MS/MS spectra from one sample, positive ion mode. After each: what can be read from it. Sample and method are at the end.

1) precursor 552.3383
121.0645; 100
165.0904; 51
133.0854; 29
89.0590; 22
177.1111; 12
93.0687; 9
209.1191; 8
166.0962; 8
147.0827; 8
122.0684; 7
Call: Likely OCCOCCOCCOCCOCCOCCOCCOCCOCCOCCOc1ccccc1 (C26H46O11, [M+NH4]+). Class: Phenol ethers. Retention time: 4.5 min.
Chance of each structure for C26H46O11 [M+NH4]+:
  OCCOCCOCCOCCOCCOCCOCCOCCOCCOCCOc1ccccc1, p=73%
  something else, p=27%
Annotated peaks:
  89.0590 C4H9O2+ (*CCOCCO)
  93.0687 C7H9+
  121.0645 C8H9O+ (*CCOc1ccccc1)
  133.0854 C6H13O3+ (*CCOCCOCCO)
  165.0904 C10H13O2+ (*CCOCCOc1ccccc1)
  177.1111 C8H17O4+ (*CCOCCOCCOCCO)

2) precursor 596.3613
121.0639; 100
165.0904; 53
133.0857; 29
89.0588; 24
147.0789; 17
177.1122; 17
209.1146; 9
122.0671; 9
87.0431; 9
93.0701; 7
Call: Likely OCCOCCOCCOCCOCCOCCOCCOCCOCCOCCOCCOc1ccccc1 (C28H50O12, [M+NH4]+). Class: Phenol ethers. Retention time: 4.6 min.
Chance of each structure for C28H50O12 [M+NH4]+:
  OCCOCCOCCOCCOCCOCCOCCOCCOCCOCCOCCOc1ccccc1, p=74%
  something else, p=26%
Annotated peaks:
  87.0431 C4H7O2+
  89.0588 C4H9O2+ (*CCOCCO)
  93.0701 C7H9+
  121.0639 C8H9O+ (*CCOc1ccccc1)
  133.0857 C6H13O3+ (*CCOCCOCCO)
  165.0904 C10H13O2+ (*CCOCCOc1ccccc1)
  177.1122 C8H17O4+ (*CCOCCOCCOCCO)

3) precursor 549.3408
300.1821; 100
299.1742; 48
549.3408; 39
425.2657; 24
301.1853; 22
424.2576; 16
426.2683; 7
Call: Ion C32H45N4O4+, likely [M+H]+ of C32H44N4O4; structure open. Class: Tetrapyrroles and derivatives. A better scan would help confirm this. Retention time: 4.6 min.
Annotated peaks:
  299.1742 C18H23N2O2+
  300.1821 C18H24N2O2+•
  424.2576 C25H34N3O3+
  425.2657 C25H35N3O3+•

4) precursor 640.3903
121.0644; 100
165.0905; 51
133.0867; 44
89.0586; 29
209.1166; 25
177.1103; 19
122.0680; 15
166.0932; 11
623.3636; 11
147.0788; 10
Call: Likely OCCOCCOCCOCCOCCOCCOCCOCCOCCOCCOCCOCCOc1ccccc1 (C30H54O13, [M+NH4]+). Class: Phenol ethers. A better scan would help confirm this. Retention time: 4.6 min.
Chance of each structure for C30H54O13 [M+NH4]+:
  OCCOCCOCCOCCOCCOCCOCCOCCOCCOCCOCCOCCOc1ccccc1, p=70%
  something else, p=30%
Annotated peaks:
  89.0586 C4H9O2+ (*CCOCCO)
  121.0644 C8H9O+ (*CCOc1ccccc1)
  165.0905 C10H13O2+ (*CCOCCOc1ccccc1)
  209.1166 C12H17O3+ (*CCOCCOCCOc1ccccc1)
  623.3636 C30H55O13+ (loss of NH3)

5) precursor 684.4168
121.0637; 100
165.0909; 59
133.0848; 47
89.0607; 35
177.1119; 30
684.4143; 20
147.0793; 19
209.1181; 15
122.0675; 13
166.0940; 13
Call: Tentatively OCCOCCOCCOCCOCCOCCOCCOCCOCCOCCOCCOCCOCCOc1ccccc1 (C32H58O14, [M+NH4]+). A better scan would help confirm this. Retention time: 4.6 min.
Chance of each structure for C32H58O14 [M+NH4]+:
  OCCOCCOCCOCCOCCOCCOCCOCCOCCOCCOCCOCCOCCOc1ccccc1, p=62%
  something else, p=38%
Annotated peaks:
  121.0637 C8H9O+
  133.0848 C6H13O3+
  147.0793 C10H11O+
  165.0909 C10H13O2+
  177.1119 C8H17O4+
  684.4143 precursor

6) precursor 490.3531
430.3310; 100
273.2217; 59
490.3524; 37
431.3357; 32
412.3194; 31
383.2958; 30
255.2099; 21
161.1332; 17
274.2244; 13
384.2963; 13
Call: Ion C29H48NO5+, likely [M+H]+ of C29H47NO5; structure open. Class: Steroids and steroid derivatives. A better scan would help confirm this. Retention time: 4.7 min.
Annotated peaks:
  255.2099 C19H27+
  273.2217 C19H29O+
  412.3194 C27H42NO2+ (loss of C2H6O3)
  430.3310 C27H44NO3+ (loss of C2H4O2)
  490.3524 precursor

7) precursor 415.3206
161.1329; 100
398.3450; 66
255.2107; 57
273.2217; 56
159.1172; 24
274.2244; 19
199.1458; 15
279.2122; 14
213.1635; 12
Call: Ion C27H43O3+, likely [M+H]+ of C27H42O3; structure open. Retention time: 5.0 min.
Chance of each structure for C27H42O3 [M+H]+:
  C=C1CCC2(OC1)OC1CC3C4CCC5CC(O)CCC5(C)C4CCC3(C)C1C2C, p=22%
  CC1COC23OC4CC5C6CCC7CC(O)CCC7(C)C6CCC5(C)C4C2(C)C3C1, p=12%
  something else, p=66%
Annotated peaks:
  159.1172 C12H15+
  161.1329 C12H17+
  213.1635 C16H21+
  255.2107 C19H27+
  273.2217 C19H29O+

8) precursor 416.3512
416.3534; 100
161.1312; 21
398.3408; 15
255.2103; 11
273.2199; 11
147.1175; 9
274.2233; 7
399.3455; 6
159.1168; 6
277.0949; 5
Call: Likely Tomatidine, CC1CCC2(NC1)OC1CC3C4CCC5CC(O)CCC5(C)C4CCC3(C)C1C2C (C27H45NO2, [M+H]+). Class: Steroids and steroid derivatives. A better scan would help confirm this. Retention time: 5.1 min.
Chance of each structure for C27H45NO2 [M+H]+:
  Tomatidine, CC1CCC2(NC1)OC1CC3C4CCC5CC(O)CCC5(C)C4CCC3(C)C1C2C, p=74%
  CC1=C(CCC(C)CN)OC2CC3C4CCC5CC(O)CCC5(C)C4CCC3(C)C12, p=5%
  something else, p=21%
Annotated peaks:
  147.1175 C11H15+
  159.1168 C12H15+
  161.1312 C12H17+
  255.2103 C19H27+
  273.2199 C19H29O+
  398.3408 C27H44NO+ (loss of H2O)
  416.3534 precursor

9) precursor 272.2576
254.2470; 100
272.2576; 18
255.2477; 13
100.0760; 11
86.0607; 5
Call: Ion C16H34NO2+, likely [M+H]+ of C16H33NO2; structure open. Retention time: 5.3 min.
Chance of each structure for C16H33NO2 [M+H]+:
  CCCCCCCCCCCCN1CCOC(O)C1 (in silico), p=11%
  something else, p=89%
Annotated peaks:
  86.0607 C4H8NO+
  100.0760 C5H10NO+
  254.2470 C16H32NO+ (loss of H2O)
  272.2576 precursor

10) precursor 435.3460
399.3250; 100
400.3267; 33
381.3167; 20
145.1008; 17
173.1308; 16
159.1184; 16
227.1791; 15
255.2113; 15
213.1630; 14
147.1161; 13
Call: Best ion formula, uncertain: C27H47O4+. Another ion of the same compound would help confirm this. Retention time: 5.3 min.
Annotated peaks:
  145.1008 C11H13+
  147.1161 C11H15+
  213.1630 C16H21+
  227.1791 C17H23+
  399.3250 C27H43O2+ (loss of 2 H2O)

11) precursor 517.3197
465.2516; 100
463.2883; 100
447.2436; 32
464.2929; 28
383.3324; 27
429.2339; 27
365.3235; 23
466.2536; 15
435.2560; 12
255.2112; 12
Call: Ion formula C27H49O7S+; adduct and structure open. A better scan would help confirm this. Retention time: 5.5 min.

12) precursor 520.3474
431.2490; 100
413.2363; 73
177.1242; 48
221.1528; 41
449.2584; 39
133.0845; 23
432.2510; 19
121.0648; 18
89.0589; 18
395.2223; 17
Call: Best ion formula, uncertain: C26H50NO9+. Retention time: 5.6 min.

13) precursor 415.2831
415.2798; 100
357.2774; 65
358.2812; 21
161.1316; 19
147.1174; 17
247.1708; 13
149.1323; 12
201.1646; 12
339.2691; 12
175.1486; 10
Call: [M+Na]+ of C24H40O4; probably ChenoDeoxyCholic acid, CC(CCC(=O)O)C1CCC2C3C(O)CC4CC(O)CCC4(C)C3CCC12C or a near isomer. Class: Steroids and steroid derivatives. Retention time: 5.6 min.
Chance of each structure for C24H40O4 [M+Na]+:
  Deoxycholic acid, CC(CCC(=O)O)C1CCC2C3CCC4CC(O)CCC4(C)C3CC(O)C12C, p=30%
  ChenoDeoxyCholic acid, CC(CCC(=O)O)C1CCC2C3C(O)CC4CC(O)CCC4(C)C3CCC12C, p=8%
  CC(CCC(=O)O)C1CCC2C3CCC4CC(O)CCC4(C)C3C(O)CC12C, p=5%
  CC(CCC(=O)O)C1CC(O)C2C3CCC4CC(O)CCC4(C)C3CCC12C, p=3%
  something else, p=54%
Annotated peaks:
  147.1174 C11H15+
  149.1323 C11H17+
  161.1316 C12H17+
  175.1486 C13H19+
  357.2774 C24H37O2+ (loss of H3NaO2)
  415.2798 precursor

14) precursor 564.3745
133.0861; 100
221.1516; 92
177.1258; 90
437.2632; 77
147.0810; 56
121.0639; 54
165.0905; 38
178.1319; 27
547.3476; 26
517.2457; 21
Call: Ion C28H54NO10+, likely [M+NH4]+ of C28H50O10; structure open. Retention time: 5.6 min.

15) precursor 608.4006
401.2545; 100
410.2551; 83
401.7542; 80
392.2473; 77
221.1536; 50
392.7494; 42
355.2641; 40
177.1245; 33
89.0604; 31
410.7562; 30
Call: Ion formula C30H58NO11+; adduct and structure open. A better scan would help confirm this. Retention time: 5.6 min.

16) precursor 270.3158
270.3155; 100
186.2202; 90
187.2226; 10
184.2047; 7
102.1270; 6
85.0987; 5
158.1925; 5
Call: Ion formula C18H40N+; adduct and structure open. Class: Organonitrogen compounds. A better scan would help confirm this. Retention time: 5.9 min.
Annotated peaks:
  102.1270 C6H16N+
  184.2047 C12H26N+ (loss of C6H14)
  186.2202 C12H28N+ (loss of C6H12)
  270.3155 precursor

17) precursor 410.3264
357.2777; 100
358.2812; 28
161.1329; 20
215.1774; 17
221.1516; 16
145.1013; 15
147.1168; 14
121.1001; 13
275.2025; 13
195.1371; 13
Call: Ion C24H44NO4+, likely [M+NH4]+ of C24H40O4; structure open. Class: Steroids and steroid derivatives. Retention time: 6.0 min.
Chance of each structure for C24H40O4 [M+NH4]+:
  Hyodeoxycholic acid, CC(CCC(=O)O)C1CCC2C3CC(O)C4CC(O)CCC4(C)C3CCC12C, p=28%
  Deoxycholic acid, CC(CCC(=O)O)C1CCC2C3CCC4CC(O)CCC4(C)C3CC(O)C12C, p=5%
  Isodeoxycholic acid, CC(CCC(=O)O)C1CCC2C3C(O)CC4CCCCC4(C)C3CC(O)C12C, p=3%
  CC(CCC(=O)O)C1CCC2C3CCC4CC(O)CCC4(CO)C3CCC12C, p=3%
  something else, p=61%
Annotated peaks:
  121.1001 C9H13+
  145.1013 C11H13+
  147.1168 C11H15+
  161.1329 C12H17+
  195.1371 C12H19O2+
  357.2777 C24H37O2+ (loss of 2 H2O + NH3)

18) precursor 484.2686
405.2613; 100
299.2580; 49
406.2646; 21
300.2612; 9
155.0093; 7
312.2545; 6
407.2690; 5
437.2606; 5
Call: Ion formula C21H43NO9P+; adduct and structure open. Retention time: 6.0 min.

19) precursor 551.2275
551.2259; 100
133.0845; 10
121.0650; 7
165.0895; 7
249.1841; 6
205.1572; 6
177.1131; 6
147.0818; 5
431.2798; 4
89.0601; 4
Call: By mass alone: 121.0650 C8H9O+, 89.0601 C4H9O2+. Retention time: 6.1 min.

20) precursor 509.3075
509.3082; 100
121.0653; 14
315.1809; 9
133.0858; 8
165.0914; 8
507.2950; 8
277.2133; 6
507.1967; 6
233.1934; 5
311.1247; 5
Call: Best ion formula, uncertain: C26H46NaO8+. Another ion of the same compound would help confirm this. Retention time: 6.1 min.

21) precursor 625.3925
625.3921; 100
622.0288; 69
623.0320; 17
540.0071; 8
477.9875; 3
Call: Best ion formula, uncertain: C34H57O10+. The call may need more than this one scan. Retention time: 6.1 min.

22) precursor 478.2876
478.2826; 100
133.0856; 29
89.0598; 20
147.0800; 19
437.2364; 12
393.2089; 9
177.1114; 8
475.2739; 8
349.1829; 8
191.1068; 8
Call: By mass alone: 133.0856 C6H13O3+, 89.0598 C4H9O2+. Retention time: 6.2 min.

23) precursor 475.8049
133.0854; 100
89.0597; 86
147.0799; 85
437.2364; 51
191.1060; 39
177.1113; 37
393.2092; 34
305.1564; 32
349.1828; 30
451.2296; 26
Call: By mass alone: 133.0854 C6H13O3+, 89.0597 C4H9O2+. Retention time: 6.2 min.

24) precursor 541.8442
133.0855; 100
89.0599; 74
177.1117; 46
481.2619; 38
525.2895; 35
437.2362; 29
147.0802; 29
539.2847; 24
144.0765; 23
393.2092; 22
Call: By mass alone: 144.0765 C5H10N3O2+, 133.0855 C6H13O3+, 89.0599 C4H9O2+. Retention time: 6.2 min.

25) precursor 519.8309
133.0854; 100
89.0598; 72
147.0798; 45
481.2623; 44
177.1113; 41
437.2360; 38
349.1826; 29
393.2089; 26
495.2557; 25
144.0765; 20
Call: By mass alone: 144.0765 C5H10N3O2+, 133.0854 C6H13O3+, 89.0598 C4H9O2+. Retention time: 6.2 min.

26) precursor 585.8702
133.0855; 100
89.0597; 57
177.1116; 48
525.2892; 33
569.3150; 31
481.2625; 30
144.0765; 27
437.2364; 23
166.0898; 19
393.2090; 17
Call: By mass alone: 144.0765 C5H10N3O2+, 133.0855 C6H13O3+, 89.0597 C4H9O2+. Retention time: 6.2 min.

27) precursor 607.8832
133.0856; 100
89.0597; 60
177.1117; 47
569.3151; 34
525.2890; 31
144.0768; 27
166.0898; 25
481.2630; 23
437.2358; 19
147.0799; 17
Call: By mass alone: 144.0768 C5H10N3O2+, 133.0856 C6H13O3+, 89.0597 C4H9O2+. Retention time: 6.2 min.

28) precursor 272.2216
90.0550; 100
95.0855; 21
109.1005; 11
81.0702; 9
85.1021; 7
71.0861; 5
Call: [M+H]+ of C15H29NO3; probably 2-(dodecanoylamino)propanoic acid, CCCCCCCCCCCC(=O)NC(C)C(=O)O or a near isomer. Class: Carboxylic acids and derivatives. Retention time: 6.2 min.
Chance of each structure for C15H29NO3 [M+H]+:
  2-(dodecanoylamino)propanoic acid, CCCCCCCCCCCC(=O)NC(C)C(=O)O, p=41%
  N-Dodecanoyl-N-methylglycine, CCCCCCCCCCCC(=O)N(C)CC(=O)O, p=17%
  something else, p=42%
Annotated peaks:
  71.0861 C5H11+
  81.0702 C6H9+
  90.0550 C3H8NO2+
  95.0855 C7H11+
  109.1005 C8H13+

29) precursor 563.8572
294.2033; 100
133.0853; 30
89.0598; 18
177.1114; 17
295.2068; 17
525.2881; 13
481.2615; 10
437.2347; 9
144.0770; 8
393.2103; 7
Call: By mass alone: 133.0853 C6H13O3+, 89.0598 C4H9O2+. Retention time: 6.2 min.

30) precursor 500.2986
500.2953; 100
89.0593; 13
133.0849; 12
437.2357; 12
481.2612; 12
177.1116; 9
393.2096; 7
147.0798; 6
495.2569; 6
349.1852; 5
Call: By mass alone: 89.0593 C4H9O2+. Retention time: 6.2 min.

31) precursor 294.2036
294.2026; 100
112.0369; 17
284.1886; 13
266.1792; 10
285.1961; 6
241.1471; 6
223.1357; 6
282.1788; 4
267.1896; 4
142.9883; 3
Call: [M+Na]+ of C15H29NO3; probably N-Dodecanoyl-N-methylglycine, CCCCCCCCCCCC(=O)N(C)CC(=O)O or a near isomer. Retention time: 6.3 min.

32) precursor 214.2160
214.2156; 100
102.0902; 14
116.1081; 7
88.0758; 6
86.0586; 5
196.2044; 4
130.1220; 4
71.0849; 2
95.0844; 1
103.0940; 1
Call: Ion C13H28NO+, likely [M+H]+ of C13H27NO; structure open. A better scan would help confirm this. Retention time: 6.4 min.
Chance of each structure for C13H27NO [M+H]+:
  Tridecanamide, CCCCCCCCCCCCC(N)=O, p=20%
  N-methyldodecanamide, CCCCCCCCCCCC(=O)NC, p=8%
  N-undecylacetamide, CCCCCCCCCCCNC(C)=O (in silico), p=3%
  something else, p=69%
Annotated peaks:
  71.0849 C5H11+
  88.0758 C4H10NO+
  95.0844 C7H11+
  102.0902 C5H12NO+
  130.1220 C7H16NO+ (loss of C6H12)
  214.2156 precursor

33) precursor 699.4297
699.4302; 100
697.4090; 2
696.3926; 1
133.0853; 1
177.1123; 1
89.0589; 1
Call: Best ion formula, uncertain: C35H64NaO12+. Another ion of the same compound would help confirm this. Retention time: 6.4 min.

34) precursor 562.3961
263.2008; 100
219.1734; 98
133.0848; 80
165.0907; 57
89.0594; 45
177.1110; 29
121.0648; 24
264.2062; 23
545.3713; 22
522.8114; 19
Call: By mass alone: 121.0648 C8H9O+, 89.0594 C4H9O2+. Retention time: 6.5 min.

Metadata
Source: Homo sapiens
MS platform: maXis
Study design: Fecal samples from people with HIV who use opioids and methamphetamine were profiled by untargeted metabolomics. Each sample was run with and without a buffer, alongside blanks and standard mixes. The design mainly compares the two preparations.
Preparation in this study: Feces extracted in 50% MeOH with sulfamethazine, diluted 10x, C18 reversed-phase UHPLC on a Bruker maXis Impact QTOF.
Extract: 50% methanol
Clinical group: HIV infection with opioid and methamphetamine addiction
Method: C18 RP-UHPLC, Bruker maXis Impact
Material: feces
Treatment: with buffer
Title: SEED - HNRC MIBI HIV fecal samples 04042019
Keywords: CMI, SEED, HIV, fecal, Human
